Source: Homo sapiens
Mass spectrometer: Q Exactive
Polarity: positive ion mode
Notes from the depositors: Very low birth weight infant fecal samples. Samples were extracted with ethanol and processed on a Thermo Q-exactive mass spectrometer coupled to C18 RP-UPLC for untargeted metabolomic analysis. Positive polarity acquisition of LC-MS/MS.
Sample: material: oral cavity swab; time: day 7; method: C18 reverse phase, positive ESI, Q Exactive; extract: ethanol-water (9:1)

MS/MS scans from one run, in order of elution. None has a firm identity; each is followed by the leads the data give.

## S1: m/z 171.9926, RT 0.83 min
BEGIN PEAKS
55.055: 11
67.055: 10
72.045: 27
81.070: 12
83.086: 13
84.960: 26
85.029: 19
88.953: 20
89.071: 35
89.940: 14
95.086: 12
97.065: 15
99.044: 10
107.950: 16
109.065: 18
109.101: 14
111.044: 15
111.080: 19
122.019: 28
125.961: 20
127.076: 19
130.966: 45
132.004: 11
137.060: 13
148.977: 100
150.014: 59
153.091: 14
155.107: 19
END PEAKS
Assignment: Likely inorganic or metal-containing ion. A better scan would help confirm this.

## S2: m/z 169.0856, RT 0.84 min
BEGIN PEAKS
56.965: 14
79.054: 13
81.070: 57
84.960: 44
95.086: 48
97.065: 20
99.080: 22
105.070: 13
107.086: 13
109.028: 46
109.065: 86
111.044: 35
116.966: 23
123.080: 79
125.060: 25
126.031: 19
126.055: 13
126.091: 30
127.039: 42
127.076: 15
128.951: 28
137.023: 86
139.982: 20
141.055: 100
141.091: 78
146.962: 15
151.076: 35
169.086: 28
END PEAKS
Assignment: Ion C9H13O3+, likely [M+H]+ of C9H12O3; structure open.
Peak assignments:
  m/z 169.086 precursor
  m/z 151.076 C9H11O2+
  m/z 141.091 C8H13O2+
  m/z 141.055 C7H9O3+
  m/z 127.076 C7H11O2+
  m/z 127.039 C6H7O3+
  m/z 126.031 C6H6O3+•
  m/z 125.060 C7H9O2+
  m/z 123.080 C8H11O+
  m/z 111.044 C6H7O2+
  m/z 109.065 C7H9O+
  m/z 109.028 C6H5O2+
  m/z 107.086 C8H11+
  m/z 105.070 C8H9+
  m/z 99.080 C6H11O+
  m/z 97.065 C6H9O+
  m/z 95.086 C7H11+
  m/z 81.070 C6H9+
  m/z 79.054 C6H7+
Ranked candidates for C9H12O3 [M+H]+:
  Epoxyoxophorone, CC1(C)CC(=O)C2OC2(C)C1=O: 0.05
  8-oxaspiro[4.5]decane-7,9-dione, O=C1CC2(CCCC2)CC(=O)O1: 0.05
  none of these: 0.90

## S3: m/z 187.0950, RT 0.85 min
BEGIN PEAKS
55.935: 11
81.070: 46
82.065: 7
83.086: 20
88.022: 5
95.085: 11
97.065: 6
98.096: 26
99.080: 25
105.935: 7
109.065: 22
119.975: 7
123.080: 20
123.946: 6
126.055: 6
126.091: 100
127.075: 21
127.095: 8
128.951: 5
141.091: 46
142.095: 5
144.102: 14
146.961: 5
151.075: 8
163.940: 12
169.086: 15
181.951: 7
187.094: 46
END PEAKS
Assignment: Ion C9H15O4+, likely [M+H]+ of C9H14O4; structure open. A better scan would help confirm this.
Peak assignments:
  m/z 169.086 C9H13O3+
  m/z 151.075 C9H11O2+
  m/z 141.091 C8H13O2+
  m/z 127.075 C7H11O2+
  m/z 123.080 C8H11O+
  m/z 109.065 C7H9O+
  m/z 99.080 C6H11O+
  m/z 97.065 C6H9O+
  m/z 95.085 C7H11+
  m/z 83.086 C6H11+
  m/z 81.070 C6H9+

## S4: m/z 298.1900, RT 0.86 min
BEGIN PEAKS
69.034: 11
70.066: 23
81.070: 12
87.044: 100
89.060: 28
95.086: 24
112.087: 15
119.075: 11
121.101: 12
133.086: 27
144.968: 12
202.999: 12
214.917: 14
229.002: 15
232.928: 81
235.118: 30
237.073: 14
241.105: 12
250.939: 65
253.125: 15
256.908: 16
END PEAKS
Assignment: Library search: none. Formula: undetermined. By mass alone: 121.101 C9H13+, 95.086 C7H11+, 89.060 C4H9O2+, 87.044 C4H7O2+, 81.070 C6H9+, 70.066 C4H8N+, 69.034 C4H5O+. Commonly read as 89.060 (polyethylene glycol unit), 70.066 (proline immonium), though other structures fit.

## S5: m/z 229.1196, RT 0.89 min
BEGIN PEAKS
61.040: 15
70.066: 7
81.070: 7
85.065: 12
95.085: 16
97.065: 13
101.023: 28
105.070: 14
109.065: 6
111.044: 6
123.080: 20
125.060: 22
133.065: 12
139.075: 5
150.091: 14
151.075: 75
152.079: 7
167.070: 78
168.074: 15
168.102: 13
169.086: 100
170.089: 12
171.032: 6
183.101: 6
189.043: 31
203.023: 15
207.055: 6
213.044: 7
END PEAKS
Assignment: Best ion formula, uncertain: C10H17N2O4+. A better scan would help confirm this.
Peak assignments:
  m/z 169.086 C9H13O3+
  m/z 168.102 C9H14NO2+
  m/z 167.070 C9H11O3+
  m/z 151.075 C9H11O2+
  m/z 150.091 C9H12NO+
  m/z 139.075 C8H11O2+
  m/z 133.065 C9H9O+
  m/z 125.060 C7H9O2+
  m/z 123.080 C8H11O+
  m/z 111.044 C6H7O2+
  m/z 109.065 C7H9O+
  m/z 105.070 C8H9+
  m/z 101.023 C4H5O3+
  m/z 97.065 C6H9O+
  m/z 95.085 C7H11+
  m/z 85.065 C5H9O+
  m/z 81.070 C6H9+
  m/z 70.066 C4H8N+

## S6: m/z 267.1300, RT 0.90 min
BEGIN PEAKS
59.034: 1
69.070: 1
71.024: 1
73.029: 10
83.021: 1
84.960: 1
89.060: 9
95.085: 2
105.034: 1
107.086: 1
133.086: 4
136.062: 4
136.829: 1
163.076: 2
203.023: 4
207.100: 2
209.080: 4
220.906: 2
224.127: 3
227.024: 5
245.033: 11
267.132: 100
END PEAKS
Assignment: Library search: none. Formula: undetermined. By mass alone: 133.086 C6H13O3+, 107.086 C8H11+, 95.085 C7H11+, 89.060 C4H9O2+, 73.029 C3H5O2+, 71.024 C2H3N2O+. Commonly read as 133.086 (polyethylene glycol unit), 89.060 (polyethylene glycol unit), though other structures fit.

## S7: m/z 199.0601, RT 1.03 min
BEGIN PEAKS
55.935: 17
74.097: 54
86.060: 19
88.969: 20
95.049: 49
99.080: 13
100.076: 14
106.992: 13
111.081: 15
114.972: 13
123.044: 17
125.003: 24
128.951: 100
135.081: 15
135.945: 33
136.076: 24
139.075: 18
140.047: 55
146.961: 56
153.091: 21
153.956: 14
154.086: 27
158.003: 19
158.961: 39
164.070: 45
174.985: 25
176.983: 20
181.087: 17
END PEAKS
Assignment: Ion C9H11O5+, likely [M+H]+ of C9H10O5; structure open. Some main peaks are unassigned, so the spectrum may be mixed.

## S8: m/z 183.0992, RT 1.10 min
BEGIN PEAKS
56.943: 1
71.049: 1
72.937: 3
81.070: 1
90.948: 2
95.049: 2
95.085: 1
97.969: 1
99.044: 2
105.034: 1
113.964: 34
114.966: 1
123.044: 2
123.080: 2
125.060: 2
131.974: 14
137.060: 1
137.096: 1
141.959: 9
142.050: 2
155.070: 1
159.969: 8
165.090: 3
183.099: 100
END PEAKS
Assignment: Best ion formula, uncertain: C6H11N6O+. A better scan would help confirm this.

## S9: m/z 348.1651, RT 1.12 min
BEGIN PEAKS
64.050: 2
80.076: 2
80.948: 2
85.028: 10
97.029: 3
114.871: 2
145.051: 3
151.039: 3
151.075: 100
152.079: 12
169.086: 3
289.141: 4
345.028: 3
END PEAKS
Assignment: Likely COc1cc(CCO)ccc1OC1OC(CO)C(O)C(O)C1O or a close isomer (C15H22O8, [M+NH4]+). Likely class: Organooxygen compounds.
Peak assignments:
  m/z 151.075 C9H11O2+
  m/z 85.028 C4H5O2+
Ranked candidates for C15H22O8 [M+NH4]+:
  COc1cc(CCO)ccc1OC1OC(CO)C(O)C(O)C1O: 0.12
  COc1cc(CCOC2OC(CO)C(O)C(O)C2O)ccc1O: 0.08
  COc1ccc(CCO)cc1OC1OC(CO)C(O)C(O)C1O (in silico): 0.03
  none of these: 0.77

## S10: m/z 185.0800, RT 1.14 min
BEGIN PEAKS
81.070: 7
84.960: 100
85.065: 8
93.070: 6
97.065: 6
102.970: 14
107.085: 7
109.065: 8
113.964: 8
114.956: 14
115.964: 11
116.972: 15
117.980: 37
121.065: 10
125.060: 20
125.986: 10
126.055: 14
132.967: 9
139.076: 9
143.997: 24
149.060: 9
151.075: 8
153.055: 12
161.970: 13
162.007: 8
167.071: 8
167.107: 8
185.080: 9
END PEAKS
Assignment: Ion C9H13O4+, likely [M+H]+ of C9H12O4; structure open. Some main peaks are unassigned, so the spectrum may be mixed.

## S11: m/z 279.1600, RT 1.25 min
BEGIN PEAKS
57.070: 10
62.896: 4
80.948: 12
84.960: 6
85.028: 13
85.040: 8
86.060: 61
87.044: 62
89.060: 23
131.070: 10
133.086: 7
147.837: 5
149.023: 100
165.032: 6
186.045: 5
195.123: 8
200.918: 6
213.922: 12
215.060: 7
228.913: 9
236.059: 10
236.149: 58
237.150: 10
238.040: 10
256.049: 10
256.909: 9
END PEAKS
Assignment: Ion C16H23O4+, likely [M+H]+ of C16H22O4; structure open.
Peak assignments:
  m/z 149.023 C8H5O3+
  m/z 131.070 C6H11O3+
  m/z 87.044 C4H7O2+
  m/z 85.028 C4H5O2+
  m/z 57.070 C4H9+
Ranked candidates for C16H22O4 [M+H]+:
  Dibutyl phthalate, CCCCOC(=O)c1ccccc1C(=O)OCCCC: 0.15
  Diisobutyl phthalate, CC(C)COC(=O)c1ccccc1C(=O)OCC(C)C: 0.05
  none of these: 0.80

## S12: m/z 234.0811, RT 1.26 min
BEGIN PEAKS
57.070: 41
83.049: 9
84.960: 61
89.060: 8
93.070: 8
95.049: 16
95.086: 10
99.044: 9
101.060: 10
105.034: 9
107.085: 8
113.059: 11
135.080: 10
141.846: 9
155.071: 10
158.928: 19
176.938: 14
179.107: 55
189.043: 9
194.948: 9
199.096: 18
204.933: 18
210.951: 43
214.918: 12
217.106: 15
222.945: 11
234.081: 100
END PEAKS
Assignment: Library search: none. Formula: undetermined. By mass alone: 107.085 C8H11+, 95.086 C7H11+, 93.070 C7H9+, 89.060 C4H9O2+, 57.070 C4H9+.

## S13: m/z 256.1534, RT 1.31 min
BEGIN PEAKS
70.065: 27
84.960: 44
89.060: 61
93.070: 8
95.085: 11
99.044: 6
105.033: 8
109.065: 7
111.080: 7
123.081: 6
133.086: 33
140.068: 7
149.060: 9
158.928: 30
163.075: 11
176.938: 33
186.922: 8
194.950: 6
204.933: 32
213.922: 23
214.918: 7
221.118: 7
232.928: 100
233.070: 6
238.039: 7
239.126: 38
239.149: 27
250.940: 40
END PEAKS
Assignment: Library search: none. Formula: undetermined. By mass alone: 95.085 C7H11+, 93.070 C7H9+, 89.060 C4H9O2+, 70.065 C4H8N+. Commonly read as 89.060 (polyethylene glycol unit), 70.065 (proline immonium), though other structures fit.

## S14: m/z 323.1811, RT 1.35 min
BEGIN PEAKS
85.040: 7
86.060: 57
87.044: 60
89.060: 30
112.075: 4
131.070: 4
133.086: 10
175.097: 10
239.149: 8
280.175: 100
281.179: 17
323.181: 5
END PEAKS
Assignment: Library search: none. Ranked ion formulas (unconfirmed): C13H27N2O7+ 0.33. Precursor loses HNCO to 280.175. By mass alone: 89.060 C4H9O2+, 87.044 C4H7O2+, 86.060 C4H8NO+, 85.040 C3H5N2O+. Commonly read as 89.060 (polyethylene glycol unit), though other structures fit.

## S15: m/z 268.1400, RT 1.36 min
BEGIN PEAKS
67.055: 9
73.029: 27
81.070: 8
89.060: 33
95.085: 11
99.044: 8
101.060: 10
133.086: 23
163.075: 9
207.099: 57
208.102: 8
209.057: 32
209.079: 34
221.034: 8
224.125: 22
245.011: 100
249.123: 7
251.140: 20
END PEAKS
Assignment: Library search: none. Formula: undetermined. By mass alone: 95.085 C7H11+, 89.060 C4H9O2+, 73.029 C3H5O2+, 67.055 C5H7+. Commonly read as 89.060 (polyethylene glycol unit), though other structures fit.

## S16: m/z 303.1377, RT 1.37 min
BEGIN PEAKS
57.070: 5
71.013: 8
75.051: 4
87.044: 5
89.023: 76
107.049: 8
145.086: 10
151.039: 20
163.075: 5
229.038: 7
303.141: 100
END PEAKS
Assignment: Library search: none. Ranked ion formulas (unconfirmed): C13H23N2O4S+ 0.34. By mass alone: 145.086 C7H13O3+, 89.023 C3H5O3+, 87.044 C4H7O2+, 71.013 C3H3O2+, 57.070 C4H9+.

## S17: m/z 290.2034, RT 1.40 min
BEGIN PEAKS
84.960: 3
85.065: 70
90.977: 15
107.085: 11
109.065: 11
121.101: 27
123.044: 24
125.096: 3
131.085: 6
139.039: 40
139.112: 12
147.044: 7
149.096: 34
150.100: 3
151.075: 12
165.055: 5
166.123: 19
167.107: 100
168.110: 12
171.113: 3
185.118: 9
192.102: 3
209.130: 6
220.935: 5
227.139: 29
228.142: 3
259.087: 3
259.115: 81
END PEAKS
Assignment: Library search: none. Formula: undetermined.

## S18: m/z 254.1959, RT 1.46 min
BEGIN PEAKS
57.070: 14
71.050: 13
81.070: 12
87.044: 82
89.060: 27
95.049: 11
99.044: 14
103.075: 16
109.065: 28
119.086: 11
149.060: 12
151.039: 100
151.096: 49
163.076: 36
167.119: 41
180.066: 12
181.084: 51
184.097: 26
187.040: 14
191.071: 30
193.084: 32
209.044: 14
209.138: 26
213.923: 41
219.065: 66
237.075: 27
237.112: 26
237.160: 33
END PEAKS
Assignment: Best ion formula, uncertain: C11H28NO5+. A better scan would help confirm this. Some main peaks are unassigned, so the spectrum may be mixed.

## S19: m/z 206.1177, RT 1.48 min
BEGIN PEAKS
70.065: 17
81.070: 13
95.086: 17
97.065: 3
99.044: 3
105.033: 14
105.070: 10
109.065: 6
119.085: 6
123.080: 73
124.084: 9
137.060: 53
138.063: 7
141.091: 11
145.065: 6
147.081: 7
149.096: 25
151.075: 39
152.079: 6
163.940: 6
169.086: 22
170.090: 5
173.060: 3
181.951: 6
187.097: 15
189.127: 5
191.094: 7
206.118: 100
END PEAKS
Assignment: Best ion formula, uncertain: C12H16NO2+.
Peak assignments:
  m/z 206.118 precursor
  m/z 151.075 C9H11O2+
  m/z 149.096 C10H13O+
  m/z 147.081 C10H11O+
  m/z 145.065 C10H9O+
  m/z 141.091 C8H13O2+
  m/z 137.060 C8H9O2+
  m/z 123.080 C8H11O+
  m/z 119.085 C9H11+
  m/z 109.065 C7H9O+
  m/z 105.070 C8H9+
  m/z 105.033 C7H5O+
  m/z 99.044 C5H7O2+
  m/z 97.065 C6H9O+
  m/z 95.086 C7H11+
  m/z 81.070 C6H9+
  m/z 70.065 C4H8N+
